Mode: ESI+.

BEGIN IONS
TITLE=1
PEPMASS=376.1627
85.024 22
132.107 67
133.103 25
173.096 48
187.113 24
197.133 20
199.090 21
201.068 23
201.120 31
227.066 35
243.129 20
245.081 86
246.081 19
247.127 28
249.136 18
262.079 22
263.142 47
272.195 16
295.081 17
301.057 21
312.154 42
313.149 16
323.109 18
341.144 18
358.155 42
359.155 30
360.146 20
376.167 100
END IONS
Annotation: Losses from the precursor: H2O to 358.155. It comes off at 113 s.

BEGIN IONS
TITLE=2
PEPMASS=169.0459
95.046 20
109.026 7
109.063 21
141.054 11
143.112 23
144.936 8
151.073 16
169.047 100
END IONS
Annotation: Tentative composition C6H10NaO4+. It comes off at 128 s.

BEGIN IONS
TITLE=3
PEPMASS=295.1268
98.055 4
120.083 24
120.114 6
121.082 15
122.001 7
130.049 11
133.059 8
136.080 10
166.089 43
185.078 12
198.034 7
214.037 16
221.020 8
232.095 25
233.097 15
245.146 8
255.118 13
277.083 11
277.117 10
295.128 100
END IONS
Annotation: Ion C14H19N2O5+, likely [M+H]+ of C14H18N2O5; structure open. It comes off at 130 s.

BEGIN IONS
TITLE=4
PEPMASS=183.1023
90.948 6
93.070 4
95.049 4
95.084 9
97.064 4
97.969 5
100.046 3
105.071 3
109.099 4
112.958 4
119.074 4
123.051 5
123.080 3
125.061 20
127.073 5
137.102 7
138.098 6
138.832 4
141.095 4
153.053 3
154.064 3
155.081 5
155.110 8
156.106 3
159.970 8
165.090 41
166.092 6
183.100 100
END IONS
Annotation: Ion C10H15O3+, likely [M+H]+ of C10H14O3; structure open. A better scan would help confirm this. It comes off at 136 s.
Peak assignments: 93.070 C7H9+; 95.049 C6H7O+; 95.084 C7H11+; 97.064 C6H9O+; 105.071 C8H9+; 123.080 C8H11O+; 125.061 C7H9O2+; 165.090 C10H13O2+; 183.100 precursor

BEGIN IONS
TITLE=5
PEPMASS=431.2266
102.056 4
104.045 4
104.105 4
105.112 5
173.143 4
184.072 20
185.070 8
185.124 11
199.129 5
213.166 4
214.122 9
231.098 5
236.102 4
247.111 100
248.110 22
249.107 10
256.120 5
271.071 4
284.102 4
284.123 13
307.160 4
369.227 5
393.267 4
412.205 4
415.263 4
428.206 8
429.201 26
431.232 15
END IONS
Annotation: Unknown. It comes off at 167 s.

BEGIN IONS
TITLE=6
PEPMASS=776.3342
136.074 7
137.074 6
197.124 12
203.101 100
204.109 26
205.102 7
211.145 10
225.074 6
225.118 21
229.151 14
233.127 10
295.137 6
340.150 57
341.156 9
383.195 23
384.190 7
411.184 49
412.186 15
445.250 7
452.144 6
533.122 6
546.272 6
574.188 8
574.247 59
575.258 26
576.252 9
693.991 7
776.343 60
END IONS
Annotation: Ion C35H50N7O13+, likely [M+H]+ of C35H49N7O13; structure open. Likely class: Polypeptides. It comes off at 179 s.
Candidates for C35H49N7O13 [M+H]+, with the chance of each: 0.10 CC(C)CC(NC(=O)C1CCC(=O)N1)C(=O)NC(CC(=O)O)C(=O)NC(C)C(=O)NC(Cc1ccc(O)cc1)C(=O)N1CCCC1C(=O)NC(CO)C(=O)O (in silico); 0.90 other
Peak assignments: 197.124 C5H17N4O4+; 204.109 C6H14N5O3+; 205.102 C16H13+; 211.145 C11H19N2O2+; 776.343 precursor

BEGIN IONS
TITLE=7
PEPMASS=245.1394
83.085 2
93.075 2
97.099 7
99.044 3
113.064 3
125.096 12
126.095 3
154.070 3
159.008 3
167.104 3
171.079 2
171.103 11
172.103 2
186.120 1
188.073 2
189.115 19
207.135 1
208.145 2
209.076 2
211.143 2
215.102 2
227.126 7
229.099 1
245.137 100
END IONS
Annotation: Tentative composition C12H21O5+. A better scan would help confirm this. It comes off at 184 s.

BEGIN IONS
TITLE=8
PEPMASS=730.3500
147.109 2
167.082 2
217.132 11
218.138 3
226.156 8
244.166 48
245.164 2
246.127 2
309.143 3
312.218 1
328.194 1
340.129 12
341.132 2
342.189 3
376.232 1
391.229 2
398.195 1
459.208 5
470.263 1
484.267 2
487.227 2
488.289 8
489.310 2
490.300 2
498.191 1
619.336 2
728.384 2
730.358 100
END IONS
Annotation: Ion C35H52N7O8S+, likely [M+H]+ of C35H51N7O8S; structure open. Likely class: Carboxylic acids and derivatives. It comes off at 188 s.
Peak assignments: 167.082 C8H11N2O2+; 226.156 C11H20N3O2+; 244.166 C11H22N3O3+; 730.358 precursor

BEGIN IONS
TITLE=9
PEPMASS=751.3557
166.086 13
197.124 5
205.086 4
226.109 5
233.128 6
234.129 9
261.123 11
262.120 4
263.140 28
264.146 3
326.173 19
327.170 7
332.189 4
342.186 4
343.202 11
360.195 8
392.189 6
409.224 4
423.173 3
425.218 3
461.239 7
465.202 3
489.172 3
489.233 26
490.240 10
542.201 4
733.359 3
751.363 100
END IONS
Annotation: Unassigned. It comes off at 198 s.

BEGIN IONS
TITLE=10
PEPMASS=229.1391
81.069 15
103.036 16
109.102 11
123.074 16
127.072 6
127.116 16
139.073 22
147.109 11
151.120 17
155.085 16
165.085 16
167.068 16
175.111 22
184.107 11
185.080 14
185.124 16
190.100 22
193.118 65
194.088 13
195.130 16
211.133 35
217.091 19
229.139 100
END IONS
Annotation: Losses from the precursor: 3 H2O to 175.111. Small ions: 109.102 C8H13+. It comes off at 199 s.

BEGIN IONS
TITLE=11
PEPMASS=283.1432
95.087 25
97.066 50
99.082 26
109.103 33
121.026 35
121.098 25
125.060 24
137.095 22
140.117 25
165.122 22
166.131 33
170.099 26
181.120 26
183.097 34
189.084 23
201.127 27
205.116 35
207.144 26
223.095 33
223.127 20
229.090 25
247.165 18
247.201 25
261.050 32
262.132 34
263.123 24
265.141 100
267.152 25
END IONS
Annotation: Losses from the precursor: C2H4O2 to 223.127. Small ions: 95.087 C7H11+. It comes off at 213 s.

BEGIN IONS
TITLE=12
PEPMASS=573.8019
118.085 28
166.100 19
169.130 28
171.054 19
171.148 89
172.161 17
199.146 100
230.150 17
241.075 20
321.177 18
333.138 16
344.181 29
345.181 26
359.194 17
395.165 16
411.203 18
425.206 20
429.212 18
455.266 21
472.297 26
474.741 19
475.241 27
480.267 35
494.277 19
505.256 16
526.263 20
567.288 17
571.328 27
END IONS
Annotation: Small ions: 118.085 C5H12NO2+. It comes off at 223 s.

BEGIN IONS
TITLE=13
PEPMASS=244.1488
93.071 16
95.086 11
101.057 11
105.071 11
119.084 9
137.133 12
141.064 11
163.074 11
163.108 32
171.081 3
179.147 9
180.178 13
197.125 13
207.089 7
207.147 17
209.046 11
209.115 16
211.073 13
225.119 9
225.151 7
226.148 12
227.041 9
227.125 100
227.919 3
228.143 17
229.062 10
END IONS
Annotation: Losses from the precursor: NH3 to 227.125, H2O + NH3 to 209.115. Small ions: 93.071 C7H9+. It comes off at 230 s.

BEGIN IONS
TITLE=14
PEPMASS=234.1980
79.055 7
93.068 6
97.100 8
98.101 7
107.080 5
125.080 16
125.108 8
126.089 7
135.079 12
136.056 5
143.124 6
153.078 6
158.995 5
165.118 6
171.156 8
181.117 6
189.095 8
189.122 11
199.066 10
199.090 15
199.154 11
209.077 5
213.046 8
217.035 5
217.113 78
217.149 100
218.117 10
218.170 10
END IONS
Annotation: Small ions: 125.108 C7H13N2+, 79.055 C6H7+. It comes off at 265 s.

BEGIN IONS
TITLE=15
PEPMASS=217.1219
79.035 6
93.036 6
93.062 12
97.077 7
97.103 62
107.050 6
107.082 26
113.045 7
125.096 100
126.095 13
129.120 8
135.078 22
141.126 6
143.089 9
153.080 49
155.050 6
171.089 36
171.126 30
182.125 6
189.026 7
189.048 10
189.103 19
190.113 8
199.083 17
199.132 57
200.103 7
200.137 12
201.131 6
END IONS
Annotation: Small ions: 97.103 C7H13+, 97.077 C5H9N2+. It comes off at 266 s.

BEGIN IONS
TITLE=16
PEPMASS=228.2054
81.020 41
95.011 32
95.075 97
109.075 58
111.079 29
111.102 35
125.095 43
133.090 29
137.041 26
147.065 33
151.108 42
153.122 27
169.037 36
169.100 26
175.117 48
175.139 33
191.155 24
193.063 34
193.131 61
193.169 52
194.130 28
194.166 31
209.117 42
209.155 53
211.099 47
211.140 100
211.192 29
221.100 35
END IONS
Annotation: Losses from the precursor: H2O + NH3 to 193.169. It comes off at 273 s.

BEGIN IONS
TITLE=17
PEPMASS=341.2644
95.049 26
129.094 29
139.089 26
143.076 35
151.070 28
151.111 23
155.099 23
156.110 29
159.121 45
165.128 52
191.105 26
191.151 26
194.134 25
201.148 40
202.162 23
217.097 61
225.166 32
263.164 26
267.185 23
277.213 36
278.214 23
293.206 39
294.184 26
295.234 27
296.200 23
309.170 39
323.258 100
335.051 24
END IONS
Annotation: Losses from the precursor: H2O to 323.258. It comes off at 312 s.

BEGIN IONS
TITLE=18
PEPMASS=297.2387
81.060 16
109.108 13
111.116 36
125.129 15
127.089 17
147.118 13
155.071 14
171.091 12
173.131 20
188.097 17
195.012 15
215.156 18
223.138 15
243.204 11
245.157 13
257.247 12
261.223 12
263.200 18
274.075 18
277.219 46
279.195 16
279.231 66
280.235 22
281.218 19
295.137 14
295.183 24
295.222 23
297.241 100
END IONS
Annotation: Ranked ion formulas (unconfirmed): C18H33O3+ 0.76. Assuming C18H33O3+: fragment formulas: 279.231 C18H31O2+, 263.200 C17H27O2+, 261.223 C18H29O+, 155.071 C8H11O3+, 147.118 C11H15+, 111.116 C8H15+. Losses from the precursor: H2O to 279.231. It comes off at 319 s.

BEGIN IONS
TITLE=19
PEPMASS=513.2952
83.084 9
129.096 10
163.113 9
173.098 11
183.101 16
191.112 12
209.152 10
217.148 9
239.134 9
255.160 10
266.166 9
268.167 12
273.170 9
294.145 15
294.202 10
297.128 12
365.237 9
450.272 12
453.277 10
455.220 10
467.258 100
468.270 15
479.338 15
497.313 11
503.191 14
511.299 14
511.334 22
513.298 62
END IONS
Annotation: Losses from the precursor: C2H6O to 467.258. Small ions: 83.084 C6H11+. It comes off at 339 s.

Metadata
Source: Mus musculus
Acquired on: maXis
Preparation in this study: Mouse samples and SA113 culture extracts (EtOAc/CHCl3 or MeOH) analysed by LC-MS on a maXis qTOF instrument.
Sample metadata: group: G1
Dataset: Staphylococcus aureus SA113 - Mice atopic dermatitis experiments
Keywords: atopic dermatitis, Staphylococcus aureus
